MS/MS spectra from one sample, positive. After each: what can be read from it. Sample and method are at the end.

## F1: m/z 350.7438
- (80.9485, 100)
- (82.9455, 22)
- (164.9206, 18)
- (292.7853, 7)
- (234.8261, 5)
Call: Reads as inorganic or metal-containing ion. Eluted at 0.8 min.

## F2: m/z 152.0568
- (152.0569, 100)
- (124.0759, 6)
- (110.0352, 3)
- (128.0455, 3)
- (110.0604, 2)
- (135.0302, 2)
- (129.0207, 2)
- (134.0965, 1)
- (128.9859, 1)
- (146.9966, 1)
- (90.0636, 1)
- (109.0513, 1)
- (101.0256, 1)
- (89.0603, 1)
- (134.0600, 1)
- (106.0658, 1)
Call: The ion is C5H6N5O+. Eluted at 0.9 min.

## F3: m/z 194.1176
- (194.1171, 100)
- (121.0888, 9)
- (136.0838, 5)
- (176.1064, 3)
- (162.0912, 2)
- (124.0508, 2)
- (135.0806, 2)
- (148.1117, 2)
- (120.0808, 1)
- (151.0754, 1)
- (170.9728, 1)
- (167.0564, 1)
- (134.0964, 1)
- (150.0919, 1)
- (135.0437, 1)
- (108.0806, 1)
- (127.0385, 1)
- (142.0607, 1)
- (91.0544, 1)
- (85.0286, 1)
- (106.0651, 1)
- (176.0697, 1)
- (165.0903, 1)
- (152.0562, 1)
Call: C11H16NO2+; most likely C11H15NO2 as [M+H]+. No structure assigned. Eluted at 1.0 min.
Annotated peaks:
- m/z 194.1171 C11H16NO2+ (precursor)
- m/z 162.0912 C10H12NO+
- m/z 151.0754 C9H11O2+
- m/z 150.0919 C9H12NO+
- m/z 148.1117 C10H14N+
- m/z 135.0437 C8H7O2+
- m/z 134.0964 C9H12N+
- m/z 120.0808 C8H10N+
- m/z 108.0806 C7H10N+
- m/z 106.0651 C7H8N+
- m/z 91.0544 C7H7+
- m/z 85.0286 C4H5O2+

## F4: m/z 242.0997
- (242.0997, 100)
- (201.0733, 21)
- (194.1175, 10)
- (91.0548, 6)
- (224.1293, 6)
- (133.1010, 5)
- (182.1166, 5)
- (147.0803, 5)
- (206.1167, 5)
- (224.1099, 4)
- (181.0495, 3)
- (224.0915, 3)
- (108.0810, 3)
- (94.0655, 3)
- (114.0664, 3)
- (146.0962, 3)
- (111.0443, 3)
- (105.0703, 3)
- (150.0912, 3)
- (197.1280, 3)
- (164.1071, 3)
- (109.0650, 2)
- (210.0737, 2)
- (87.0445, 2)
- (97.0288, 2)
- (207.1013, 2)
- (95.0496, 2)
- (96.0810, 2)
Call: The ion is C9H17NNaO5+. This ion alone may not settle the call. Eluted at 1.0 min.

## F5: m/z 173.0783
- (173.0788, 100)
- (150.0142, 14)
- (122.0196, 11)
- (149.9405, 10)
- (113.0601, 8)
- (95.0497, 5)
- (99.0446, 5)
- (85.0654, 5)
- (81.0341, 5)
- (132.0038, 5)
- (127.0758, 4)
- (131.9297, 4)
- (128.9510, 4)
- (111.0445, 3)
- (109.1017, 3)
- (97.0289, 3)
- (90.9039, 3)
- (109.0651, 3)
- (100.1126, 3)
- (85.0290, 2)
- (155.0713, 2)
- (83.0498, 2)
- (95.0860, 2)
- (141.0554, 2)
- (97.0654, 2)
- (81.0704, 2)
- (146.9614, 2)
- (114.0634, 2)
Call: Tentative composition C6H14NaO4+. A better scan would help confirm this. Eluted at 1.1 min.

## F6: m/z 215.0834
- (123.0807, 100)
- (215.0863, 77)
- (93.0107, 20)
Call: Ranked ion formulas (unconfirmed): C11H16ClO2+ (score 0.40, explains 79%). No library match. Eluted at 1.3 min.

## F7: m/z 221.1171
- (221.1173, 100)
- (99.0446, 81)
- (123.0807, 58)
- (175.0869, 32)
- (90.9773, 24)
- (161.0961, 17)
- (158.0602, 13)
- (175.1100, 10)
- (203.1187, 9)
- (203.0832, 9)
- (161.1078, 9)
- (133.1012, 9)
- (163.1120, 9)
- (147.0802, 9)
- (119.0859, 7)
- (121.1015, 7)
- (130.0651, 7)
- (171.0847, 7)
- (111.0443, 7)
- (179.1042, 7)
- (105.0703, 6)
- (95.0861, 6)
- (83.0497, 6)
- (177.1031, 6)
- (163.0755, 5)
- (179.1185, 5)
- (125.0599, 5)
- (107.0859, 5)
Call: C13H17O3+; most likely C13H16O3 as [M+H]+. No structure assigned. Eluted at 1.4 min.
Annotated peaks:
- m/z 221.1173 C13H17O3+ (precursor)
- m/z 163.1120 C11H15O+
- m/z 163.0755 C10H11O2+
- m/z 161.0961 C11H13O+
- m/z 147.0802 C10H11O+
- m/z 125.0599 C7H9O2+
- m/z 119.0859 C9H11+
- m/z 111.0443 C6H7O2+
- m/z 107.0859 C8H11+
- m/z 105.0703 C8H9+
- m/z 99.0446 C5H7O2+
- m/z 95.0861 C7H11+
- m/z 83.0497 C5H7O+

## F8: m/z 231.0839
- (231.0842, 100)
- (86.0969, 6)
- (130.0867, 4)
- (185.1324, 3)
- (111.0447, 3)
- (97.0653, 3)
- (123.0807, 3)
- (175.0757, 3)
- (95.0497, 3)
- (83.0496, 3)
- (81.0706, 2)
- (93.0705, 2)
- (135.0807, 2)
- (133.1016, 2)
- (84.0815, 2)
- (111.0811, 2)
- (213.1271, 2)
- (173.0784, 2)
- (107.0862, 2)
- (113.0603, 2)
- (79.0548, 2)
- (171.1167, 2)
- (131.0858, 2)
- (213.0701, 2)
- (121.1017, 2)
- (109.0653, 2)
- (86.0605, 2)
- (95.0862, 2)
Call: By mass alone: 131.0858 C10H11+, 107.0862 C8H11+, 95.0497 C6H7O+, 93.0705 C7H9+, 86.0605 C4H8NO+, 81.0706 C6H9+, 79.0548 C6H7+. No confident formula. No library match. Eluted at 1.5 min.

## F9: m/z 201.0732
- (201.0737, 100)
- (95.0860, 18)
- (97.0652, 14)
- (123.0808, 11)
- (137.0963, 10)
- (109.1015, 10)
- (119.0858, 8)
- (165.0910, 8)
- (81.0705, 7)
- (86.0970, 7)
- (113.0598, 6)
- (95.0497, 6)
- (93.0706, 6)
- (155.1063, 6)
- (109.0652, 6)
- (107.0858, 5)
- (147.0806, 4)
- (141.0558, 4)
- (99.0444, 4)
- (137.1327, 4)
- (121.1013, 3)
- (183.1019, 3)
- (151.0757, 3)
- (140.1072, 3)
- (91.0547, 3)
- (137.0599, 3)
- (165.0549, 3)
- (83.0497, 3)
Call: By mass alone: 91.0547 C7H7+. Often a marker: 91.0547 (benzyl or tropylium); isomers are possible. No confident formula. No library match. Eluted at 1.5 min.

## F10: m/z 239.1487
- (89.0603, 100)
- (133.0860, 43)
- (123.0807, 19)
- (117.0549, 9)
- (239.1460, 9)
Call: [M+H]+ of C10H22O6; best candidate, uncertain: pentaethylene glycol, OCCOCCOCCOCCOCCO. Eluted at 1.6 min.
Possible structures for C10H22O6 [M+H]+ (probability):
- pentaethylene glycol, OCCOCCOCCOCCOCCO, p=0.60
- something else, p=0.40
Annotated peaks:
- m/z 117.0549 C5H9O3+
- m/z 89.0603 C4H9O2+

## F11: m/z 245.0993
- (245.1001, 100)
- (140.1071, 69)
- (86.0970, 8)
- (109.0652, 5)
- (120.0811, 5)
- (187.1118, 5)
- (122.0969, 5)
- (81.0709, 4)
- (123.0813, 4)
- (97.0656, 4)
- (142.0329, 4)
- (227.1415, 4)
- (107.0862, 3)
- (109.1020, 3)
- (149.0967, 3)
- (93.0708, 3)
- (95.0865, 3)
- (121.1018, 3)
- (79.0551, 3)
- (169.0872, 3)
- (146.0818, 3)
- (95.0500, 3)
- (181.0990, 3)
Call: By mass alone: 140.1071 C8H14NO+, 122.0969 C8H12N+, 120.0811 C8H10N+, 109.0652 C7H9O+. No confident formula. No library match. Eluted at 1.7 min.

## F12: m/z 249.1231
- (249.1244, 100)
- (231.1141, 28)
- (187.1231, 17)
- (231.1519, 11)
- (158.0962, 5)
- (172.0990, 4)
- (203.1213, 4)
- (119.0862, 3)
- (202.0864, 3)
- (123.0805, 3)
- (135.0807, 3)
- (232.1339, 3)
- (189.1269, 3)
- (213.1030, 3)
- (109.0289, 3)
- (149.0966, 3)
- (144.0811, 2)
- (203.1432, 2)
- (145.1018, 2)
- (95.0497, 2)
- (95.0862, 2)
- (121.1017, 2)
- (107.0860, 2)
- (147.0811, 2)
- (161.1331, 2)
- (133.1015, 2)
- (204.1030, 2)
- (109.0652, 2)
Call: C13H17N2O3+; most likely C13H16N2O3 as [M+H]+. No structure assigned. Eluted at 1.7 min.
Annotated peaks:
- m/z 249.1244 C13H17N2O3+ (precursor)
- m/z 231.1141 C13H15N2O2+
- m/z 213.1030 C13H13N2O+
- m/z 204.1030 C12H14NO2+
- m/z 202.0864 C12H12NO2+
- m/z 187.1231 C12H15N2+
- m/z 161.1331 C12H17+
- m/z 158.0962 C11H12N+
- m/z 149.0966 C10H13O+
- m/z 147.0811 C10H11O+
- m/z 144.0811 C10H10N+
- m/z 119.0862 C9H11+
- m/z 109.0652 C7H9O+
- m/z 109.0289 C6H5O2+
- m/z 107.0860 C8H11+
- m/z 95.0862 C7H11+
- m/z 95.0497 C6H7O+

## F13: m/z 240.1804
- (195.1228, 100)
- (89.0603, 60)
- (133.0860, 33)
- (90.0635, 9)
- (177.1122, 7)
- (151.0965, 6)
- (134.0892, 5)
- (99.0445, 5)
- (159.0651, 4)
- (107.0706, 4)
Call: [M+NH4]+ of C10H22O5, probably 3,6,9,12-Tetraoxatetradecan-1-ol, CCOCCOCCOCCOCCO. Class: Organooxygen compounds. Eluted at 1.7 min.
Possible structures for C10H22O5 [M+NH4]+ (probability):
- 3,6,9,12-Tetraoxatetradecan-1-ol, CCOCCOCCOCCOCCO, p=0.71
- something else, p=0.29
Annotated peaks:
- m/z 195.1228 C8H19O5+
- m/z 177.1122 C8H17O4+
- m/z 151.0965 C6H15O4+
- m/z 107.0706 C4H11O3+
- m/z 99.0445 C5H7O2+
- m/z 89.0603 C4H9O2+

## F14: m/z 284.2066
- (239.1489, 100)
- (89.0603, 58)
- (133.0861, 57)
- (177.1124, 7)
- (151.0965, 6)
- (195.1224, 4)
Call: [M+NH4]+ of C12H26O6; best candidate, uncertain: 3,6,9,12,15-Pentaoxaheptadecan-1-ol, CCOCCOCCOCCOCCOCCO. Class: Organooxygen compounds. Eluted at 1.8 min.
Possible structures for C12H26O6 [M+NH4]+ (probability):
- 3,6,9,12,15-Pentaoxaheptadecan-1-ol, CCOCCOCCOCCOCCOCCO, p=0.54
- something else, p=0.46
Annotated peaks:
- m/z 239.1489 C10H23O6+
- m/z 151.0965 C6H15O4+
- m/z 89.0603 C4H9O2+

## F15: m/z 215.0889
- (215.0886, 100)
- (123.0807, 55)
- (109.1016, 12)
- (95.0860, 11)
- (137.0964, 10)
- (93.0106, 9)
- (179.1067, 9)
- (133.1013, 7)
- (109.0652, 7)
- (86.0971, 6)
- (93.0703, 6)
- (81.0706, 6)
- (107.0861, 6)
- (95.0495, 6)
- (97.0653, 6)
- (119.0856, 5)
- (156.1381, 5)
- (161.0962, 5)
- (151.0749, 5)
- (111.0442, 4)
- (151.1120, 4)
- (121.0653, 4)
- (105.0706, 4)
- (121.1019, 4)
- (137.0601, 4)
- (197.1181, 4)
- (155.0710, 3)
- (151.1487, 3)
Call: By mass alone: 105.0706 C8H9+. No confident formula. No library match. Eluted at 1.8 min.

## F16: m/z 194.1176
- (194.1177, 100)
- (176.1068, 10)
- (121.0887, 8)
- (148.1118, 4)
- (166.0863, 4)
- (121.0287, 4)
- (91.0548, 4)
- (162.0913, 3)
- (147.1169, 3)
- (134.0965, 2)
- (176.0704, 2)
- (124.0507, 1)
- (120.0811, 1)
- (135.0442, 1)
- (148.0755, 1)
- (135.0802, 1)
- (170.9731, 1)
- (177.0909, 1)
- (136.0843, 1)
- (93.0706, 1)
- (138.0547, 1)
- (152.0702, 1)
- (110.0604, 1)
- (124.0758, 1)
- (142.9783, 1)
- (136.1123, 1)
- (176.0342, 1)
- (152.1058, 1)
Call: C11H16NO2+; most likely C11H15NO2 as [M+H]+. No structure assigned. Eluted at 1.9 min.
Annotated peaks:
- m/z 194.1177 C11H16NO2+ (precursor)
- m/z 177.0909 C11H13O2+
- m/z 176.1068 C11H14NO+
- m/z 166.0863 C9H12NO2+
- m/z 162.0913 C10H12NO+
- m/z 152.0702 C8H10NO2+
- m/z 148.1118 C10H14N+
- m/z 148.0755 C9H10NO+
- m/z 138.0547 C7H8NO2+
- m/z 136.1123 C9H14N+
- m/z 135.0442 C8H7O2+
- m/z 134.0965 C9H12N+
- m/z 124.0758 C7H10NO+
- m/z 121.0287 C7H5O2+
- m/z 120.0811 C8H10N+
- m/z 110.0604 C6H8NO+
- m/z 93.0706 C7H9+
- m/z 91.0548 C7H7+

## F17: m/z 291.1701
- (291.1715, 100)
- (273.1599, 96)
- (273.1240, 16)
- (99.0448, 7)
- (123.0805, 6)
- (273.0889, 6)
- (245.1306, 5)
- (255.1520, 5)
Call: Tentative composition C16H23N2O3+. Eluted at 2.0 min.
Possible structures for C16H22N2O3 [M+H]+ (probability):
- Procaterol, CCC(NC(C)C)C(O)c1ccc(O)c2nc(O)ccc12, p=0.25
- something else, p=0.75
Annotated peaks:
- m/z 291.1715 C16H23N2O3+ (precursor)
- m/z 273.1599 C16H21N2O2+
- m/z 99.0448 C5H7O2+

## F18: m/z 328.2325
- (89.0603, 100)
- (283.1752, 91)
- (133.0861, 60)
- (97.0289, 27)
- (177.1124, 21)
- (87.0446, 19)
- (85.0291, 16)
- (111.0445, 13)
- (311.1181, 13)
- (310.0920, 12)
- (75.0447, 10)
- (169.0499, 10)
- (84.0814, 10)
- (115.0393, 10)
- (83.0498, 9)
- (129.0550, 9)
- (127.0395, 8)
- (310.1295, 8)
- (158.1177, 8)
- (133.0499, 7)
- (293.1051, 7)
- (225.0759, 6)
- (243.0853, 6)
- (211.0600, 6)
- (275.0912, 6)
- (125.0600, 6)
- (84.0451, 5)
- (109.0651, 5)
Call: C14H34NO7+; most likely C14H30O7 as [M+NH4]+. No structure assigned. A better scan would help confirm this. Eluted at 2.0 min.
Possible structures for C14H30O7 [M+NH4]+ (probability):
- CCOCCOCCOCCOCCOCCOCCO, p=0.10
- something else, p=0.90
Annotated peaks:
- m/z 283.1752 C12H27O7+
- m/z 177.1124 C8H17O4+
- m/z 158.1177 C8H16NO2+
- m/z 133.0499 C5H9O4+
- m/z 129.0550 C6H9O3+
- m/z 127.0395 C6H7O3+
- m/z 125.0600 C7H9O2+
- m/z 115.0393 C5H7O3+
- m/z 111.0445 C6H7O2+
- m/z 109.0651 C7H9O+
- m/z 97.0289 C5H5O2+
- m/z 89.0603 C4H9O2+
- m/z 87.0446 C4H7O2+
- m/z 85.0291 C4H5O2+
- m/z 83.0498 C5H7O+
- m/z 75.0447 C3H7O2+

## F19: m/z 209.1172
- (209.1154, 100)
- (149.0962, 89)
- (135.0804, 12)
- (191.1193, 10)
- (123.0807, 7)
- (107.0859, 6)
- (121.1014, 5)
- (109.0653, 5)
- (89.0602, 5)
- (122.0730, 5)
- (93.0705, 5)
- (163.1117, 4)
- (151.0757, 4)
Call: Losses from the precursor: C2H4O2 to 149.0962. Ranked ion formulas (unconfirmed): C12H17O3+ (score 0.87, explains 57%). If C12H17O3+: fragments: 163.1117 C11H15O+, 151.0757 C9H11O2+, 149.0962 C10H13O+, 109.0653 C7H9O+, 107.0859 C8H11+, 93.0705 C7H9+. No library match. Eluted at 2.1 min.

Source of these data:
Source given for the study: environmental samples
Acquired on: Q Exactive
Method: positive mode
Extract: PPL solid-phase extraction
Material: seawater dissolved organic matter
Title: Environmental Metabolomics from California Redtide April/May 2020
